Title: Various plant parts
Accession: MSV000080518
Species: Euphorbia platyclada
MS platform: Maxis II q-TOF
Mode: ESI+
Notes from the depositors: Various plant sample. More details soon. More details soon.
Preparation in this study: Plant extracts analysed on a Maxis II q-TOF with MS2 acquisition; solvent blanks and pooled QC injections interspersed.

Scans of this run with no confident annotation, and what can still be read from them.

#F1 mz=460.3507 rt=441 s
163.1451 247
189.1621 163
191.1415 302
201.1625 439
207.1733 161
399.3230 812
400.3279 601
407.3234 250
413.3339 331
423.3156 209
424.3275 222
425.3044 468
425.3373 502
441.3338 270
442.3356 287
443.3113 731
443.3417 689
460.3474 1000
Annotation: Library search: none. No confident formula. Losses from the precursor: 2 H2O to 424.3275, C2H4O2 to 400.3279.

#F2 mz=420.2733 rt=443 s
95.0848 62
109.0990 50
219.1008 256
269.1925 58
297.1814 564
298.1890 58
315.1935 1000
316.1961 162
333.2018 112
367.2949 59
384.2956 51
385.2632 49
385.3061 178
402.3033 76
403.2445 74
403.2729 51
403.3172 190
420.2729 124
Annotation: Likely formula C24H34O5 ([M+NH4]+, ion C24H38NO5+). Confidence 0.83.
Peak assignments: 95.0848 C7H11+; 109.0990 C8H13+; 219.1008 C13H15O3+; 269.1925 C19H25O+; 315.1935 C20H27O3+; 333.2018 C20H29O4+ (C4H9NO lost); 403.2445 C24H35O5+ (NH3 lost); 420.2729 C24H38NO5+ precursor

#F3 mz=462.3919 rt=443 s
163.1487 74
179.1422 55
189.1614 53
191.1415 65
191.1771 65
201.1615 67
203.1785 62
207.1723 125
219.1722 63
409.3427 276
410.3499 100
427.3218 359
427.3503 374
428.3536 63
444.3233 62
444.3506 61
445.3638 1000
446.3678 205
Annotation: Likely formula C29H48O3 ([M+NH4]+, ion C29H52NO3+). Confidence 0.87.
Peak assignments: 163.1487 C12H19+; 179.1422 C12H19O+; 191.1415 C13H19O+; 201.1615 C15H21+; 207.1723 C14H23O+; 219.1722 C15H23O+; 409.3427 C29H45O+ (2 H2O + NH3 lost); 445.3638 C29H49O3+ (NH3 lost)

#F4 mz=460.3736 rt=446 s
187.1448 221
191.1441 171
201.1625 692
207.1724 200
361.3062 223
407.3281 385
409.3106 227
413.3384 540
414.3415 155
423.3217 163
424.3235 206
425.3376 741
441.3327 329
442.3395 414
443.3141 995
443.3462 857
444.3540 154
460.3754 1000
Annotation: Likely formula C29H46O3 ([M+NH4]+, ion C29H50NO3+). This scan alone may not settle the call. Confidence 0.78.
Peak assignments: 191.1441 C13H19O+; 201.1625 C15H21+; 207.1724 C14H23O+; 361.3062 C24H41O2+ (C5H9NO lost); 407.3281 C29H43O+ (2 H2O + NH3 lost); 413.3384 C28H45O2+ (CH5NO lost); 425.3376 C29H45O2+ (H2O + NH3 lost); 443.3462 C29H47O3+ (NH3 lost); 460.3754 C29H50NO3+ precursor

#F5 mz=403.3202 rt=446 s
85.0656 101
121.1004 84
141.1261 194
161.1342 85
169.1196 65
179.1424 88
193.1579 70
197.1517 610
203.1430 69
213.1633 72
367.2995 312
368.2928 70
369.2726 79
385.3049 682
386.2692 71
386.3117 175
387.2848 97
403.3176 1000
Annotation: Ion formula probably C26H43O3+. Confidence 0.54.
Peak assignments: 85.0656 C5H9O+; 141.1261 C9H17O+; 179.1424 C12H19O+; 193.1579 C13H21O+; 197.1517 C12H21O2+; 203.1430 C14H19O+; 213.1633 C16H21+; 367.2995 C26H39O+ (2 H2O lost); 385.3049 C26H41O2+ (H2O lost); 387.2848 C25H39O3+ (CH4 lost); 403.3176 C26H43O3+ precursor

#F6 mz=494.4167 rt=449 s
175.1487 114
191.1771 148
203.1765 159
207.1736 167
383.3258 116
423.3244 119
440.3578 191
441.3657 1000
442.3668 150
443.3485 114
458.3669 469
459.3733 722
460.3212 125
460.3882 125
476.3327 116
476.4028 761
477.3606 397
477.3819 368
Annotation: Ion formula probably C30H56NO4+. This scan alone may not settle the call.

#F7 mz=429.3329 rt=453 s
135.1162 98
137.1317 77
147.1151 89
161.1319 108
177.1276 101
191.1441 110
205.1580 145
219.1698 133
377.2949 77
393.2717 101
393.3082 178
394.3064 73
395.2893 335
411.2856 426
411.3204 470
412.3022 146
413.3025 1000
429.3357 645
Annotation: Ion formula probably C28H45O3+. This scan alone may not settle the call. Confidence 0.74.
Peak assignments: 135.1162 C10H15+; 147.1151 C11H15+; 177.1276 C12H17O+; 191.1441 C13H19O+; 205.1580 C14H21O+; 395.2893 C27H39O2+ (CH6O lost); 411.3204 C28H43O2+ (H2O lost); 413.3025 C27H41O3+ (CH4 lost); 429.3357 C28H45O3+ precursor

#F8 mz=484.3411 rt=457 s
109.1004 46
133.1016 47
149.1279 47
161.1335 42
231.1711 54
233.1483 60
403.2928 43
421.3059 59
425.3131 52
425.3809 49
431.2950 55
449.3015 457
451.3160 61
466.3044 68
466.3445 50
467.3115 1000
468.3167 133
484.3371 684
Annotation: Ion formula probably C30H46NO4+. Confidence 0.60.
Peak assignments: 109.1004 C8H13+; 231.1711 C16H23O+; 421.3059 C29H41O2+ (CH5NO2 lost); 431.2950 C30H39O2+ (2 H2O + NH3 lost); 449.3015 C30H41O3+ (H2O + NH3 lost); 467.3115 C30H43O4+ (NH3 lost); 484.3371 C30H46NO4+ precursor

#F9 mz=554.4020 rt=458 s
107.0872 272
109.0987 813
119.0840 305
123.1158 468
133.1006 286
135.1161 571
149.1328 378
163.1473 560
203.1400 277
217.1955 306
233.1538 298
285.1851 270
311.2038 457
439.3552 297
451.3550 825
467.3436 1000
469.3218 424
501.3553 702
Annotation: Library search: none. No confident formula.

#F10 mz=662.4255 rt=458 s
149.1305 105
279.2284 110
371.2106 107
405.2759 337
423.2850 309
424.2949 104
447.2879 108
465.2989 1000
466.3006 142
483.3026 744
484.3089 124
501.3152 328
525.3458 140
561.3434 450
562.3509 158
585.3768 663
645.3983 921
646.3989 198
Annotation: Ion formula probably C37H60NO9+. Confidence 0.53.
Peak assignments: 279.2284 C18H31O2+; 423.2850 C28H39O3+; 484.3089 C29H42NO5+; 501.3152 C30H45O6+; 525.3458 C29H49O8+; 561.3434 C32H49O8+; 562.3509 C35H48NO5+; 585.3768 C35H53O7+ (C2H7NO2 lost); 645.3983 C37H57O9+ (NH3 lost)

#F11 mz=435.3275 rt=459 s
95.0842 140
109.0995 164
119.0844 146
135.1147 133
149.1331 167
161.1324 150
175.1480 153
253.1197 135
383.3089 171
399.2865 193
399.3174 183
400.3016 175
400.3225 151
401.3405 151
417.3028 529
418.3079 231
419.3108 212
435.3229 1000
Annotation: Ion formula probably C30H43O2+. Possibly formed in the source.

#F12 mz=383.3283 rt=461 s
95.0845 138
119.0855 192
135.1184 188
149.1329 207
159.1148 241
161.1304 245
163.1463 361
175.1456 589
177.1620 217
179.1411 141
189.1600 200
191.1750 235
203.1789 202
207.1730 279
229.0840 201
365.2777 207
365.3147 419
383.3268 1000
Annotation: Ion formula C27H43O+; adduct and structure open. Confidence 1.00.
Peak assignments: 95.0845 C7H11+; 119.0855 C9H11+; 135.1184 C10H15+; 159.1148 C12H15+; 163.1463 C12H19+; 179.1411 C12H19O+; 207.1730 C14H23O+; 383.3268 C27H43O+ precursor

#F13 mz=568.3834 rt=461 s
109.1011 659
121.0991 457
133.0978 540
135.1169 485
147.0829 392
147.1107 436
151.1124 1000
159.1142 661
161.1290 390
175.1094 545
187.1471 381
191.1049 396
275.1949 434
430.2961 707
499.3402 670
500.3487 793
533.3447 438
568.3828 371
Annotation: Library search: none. No confident formula. Losses from the precursor: H2O + NH3 to 533.3447. By mass alone: 147.1107 C6H15N2O2+.

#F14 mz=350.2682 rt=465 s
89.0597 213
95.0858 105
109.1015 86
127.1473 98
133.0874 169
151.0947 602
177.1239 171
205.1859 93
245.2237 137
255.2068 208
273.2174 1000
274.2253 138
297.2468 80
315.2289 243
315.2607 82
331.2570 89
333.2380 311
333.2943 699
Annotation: Ion formula C21H36NO3+; adduct and structure open. Much of the strong signal is not assigned to this ion.

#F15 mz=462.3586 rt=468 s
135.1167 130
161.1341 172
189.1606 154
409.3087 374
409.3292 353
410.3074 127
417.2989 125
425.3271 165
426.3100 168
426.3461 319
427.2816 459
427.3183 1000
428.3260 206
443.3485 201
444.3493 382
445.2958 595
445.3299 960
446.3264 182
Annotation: Ion formula probably C28H48NO4+. Confidence 0.84.
Peak assignments: 135.1167 C10H15+; 409.3087 C28H41O2+ (2 H2O + NH3 lost); 409.3292 C25H45O4+ (C3H3N lost); 410.3074 C27H40NO2+ (CH8O2 lost); 417.2989 C26H41O4+ (C2H7N lost); 427.3183 C28H43O3+ (H2O + NH3 lost); 444.3493 C28H46NO3+ (H2O lost); 445.3299 C28H45O4+ (NH3 lost); 446.3264 C27H44NO4+ (CH4 lost)

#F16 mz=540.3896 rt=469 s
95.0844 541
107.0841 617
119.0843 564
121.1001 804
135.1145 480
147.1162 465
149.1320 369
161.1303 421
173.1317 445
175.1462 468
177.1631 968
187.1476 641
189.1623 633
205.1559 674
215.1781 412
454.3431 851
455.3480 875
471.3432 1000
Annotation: Ion formula probably C30H54NO7+. This scan alone may not settle the call. Confidence 0.75.
Peak assignments: 95.0844 C7H11+; 107.0841 C8H11+; 119.0843 C9H11+; 147.1162 C11H15+; 173.1317 C13H17+; 175.1462 C13H19+; 187.1476 C14H19+; 205.1559 C14H21O+; 215.1781 C16H23+

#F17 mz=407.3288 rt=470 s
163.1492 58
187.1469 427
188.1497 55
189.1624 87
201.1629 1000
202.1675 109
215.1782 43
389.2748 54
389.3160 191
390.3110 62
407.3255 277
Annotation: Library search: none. Formula candidates: C24H43N2O3+ (score 0.84, explains 76%); C27H44NaO+ (score 0.15, explains 69%). If right, neutral C24H42N2O3, [M+H]+. Under C24H43N2O3+: fragments: 389.3160 C24H41N2O2+, 215.1782 C16H23+, 201.1629 C15H21+, 187.1469 C14H19+, 163.1492 C12H19+. Losses from the precursor: H2O to 389.3160.

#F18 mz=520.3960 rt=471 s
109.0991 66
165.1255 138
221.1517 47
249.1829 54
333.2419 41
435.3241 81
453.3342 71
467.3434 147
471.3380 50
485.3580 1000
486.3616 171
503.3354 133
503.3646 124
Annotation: Ion formula probably C31H54NO5+. Confidence 0.57.
Peak assignments: 109.0991 C8H13+; 165.1255 C11H17O+; 221.1517 C14H21O2+; 249.1829 C16H25O2+; 333.2419 C21H33O3+; 435.3241 C30H43O2+ (CH11NO3 lost); 453.3342 C30H45O3+ (CH9NO2 lost); 485.3580 C31H49O4+ (H2O + NH3 lost)

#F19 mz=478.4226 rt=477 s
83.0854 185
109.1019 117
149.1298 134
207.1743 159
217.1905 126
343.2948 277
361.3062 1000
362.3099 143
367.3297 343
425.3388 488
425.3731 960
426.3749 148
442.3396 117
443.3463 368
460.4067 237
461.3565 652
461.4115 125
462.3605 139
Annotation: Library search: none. No confident formula. By mass alone: 109.1019 C8H13+, 83.0854 C6H11+.

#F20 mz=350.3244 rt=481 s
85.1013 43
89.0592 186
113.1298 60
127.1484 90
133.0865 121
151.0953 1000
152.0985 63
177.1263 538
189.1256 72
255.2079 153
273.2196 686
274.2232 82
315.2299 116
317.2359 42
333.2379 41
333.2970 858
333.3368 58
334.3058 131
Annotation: Tentatively 2-[2-(2-tridecoxyethoxy)ethoxy]ethanol, CCCCCCCCCCCCCOCCOCCOCCO or a related isomer (C19H40O4, [M+NH4]+). Confidence 0.69.
Peak assignments: 85.1013 C6H13+; 127.1484 C9H19+; 151.0953 C6H15O4+; 333.2970 C19H41O4+ (NH3 lost)

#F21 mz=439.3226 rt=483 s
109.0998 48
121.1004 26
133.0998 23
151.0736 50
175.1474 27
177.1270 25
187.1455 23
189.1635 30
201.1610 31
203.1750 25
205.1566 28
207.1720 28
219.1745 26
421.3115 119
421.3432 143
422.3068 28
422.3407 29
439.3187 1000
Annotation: Ion formula probably C29H43O3+. This scan alone may not settle the call. Confidence 0.78.
Peak assignments: 109.0998 C8H13+; 151.0736 C9H11O2+; 175.1474 C13H19+; 177.1270 C12H17O+; 187.1455 C14H19+; 201.1610 C15H21+; 205.1566 C14H21O+; 207.1720 C14H23O+; 219.1745 C15H23O+; 421.3115 C29H41O2+ (H2O lost); 439.3187 C29H43O3+ precursor

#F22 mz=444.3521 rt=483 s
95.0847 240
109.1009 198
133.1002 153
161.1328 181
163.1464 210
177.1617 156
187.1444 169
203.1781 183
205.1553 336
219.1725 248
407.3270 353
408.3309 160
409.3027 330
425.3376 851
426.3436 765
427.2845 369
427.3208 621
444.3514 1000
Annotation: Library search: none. No confident formula. Losses from the precursor: H2O to 426.3436.

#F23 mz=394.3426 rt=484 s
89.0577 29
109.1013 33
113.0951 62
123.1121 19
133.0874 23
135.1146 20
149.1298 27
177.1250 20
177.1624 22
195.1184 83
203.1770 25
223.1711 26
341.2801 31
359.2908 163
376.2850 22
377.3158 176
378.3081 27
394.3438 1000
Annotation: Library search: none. No confident formula. Losses from the precursor: NH3 to 377.3158. By mass alone: 89.0577 C4H9O2+.

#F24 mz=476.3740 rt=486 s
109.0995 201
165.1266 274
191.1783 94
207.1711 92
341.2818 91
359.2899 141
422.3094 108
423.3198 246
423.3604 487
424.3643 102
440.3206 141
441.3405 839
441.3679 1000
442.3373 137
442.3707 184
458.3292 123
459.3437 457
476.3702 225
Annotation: Ion formula probably C29H50NO4+. This scan alone may not settle the call.

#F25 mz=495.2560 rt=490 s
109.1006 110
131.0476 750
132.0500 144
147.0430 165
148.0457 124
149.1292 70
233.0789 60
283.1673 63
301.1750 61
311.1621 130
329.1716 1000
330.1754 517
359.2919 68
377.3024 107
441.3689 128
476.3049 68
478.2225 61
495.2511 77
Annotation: Likely formula C29H32O6 ([M+NH4]+, ion C29H36NO6+). What was isolated is the M+1 isotope of that ion. Confidence 0.87.
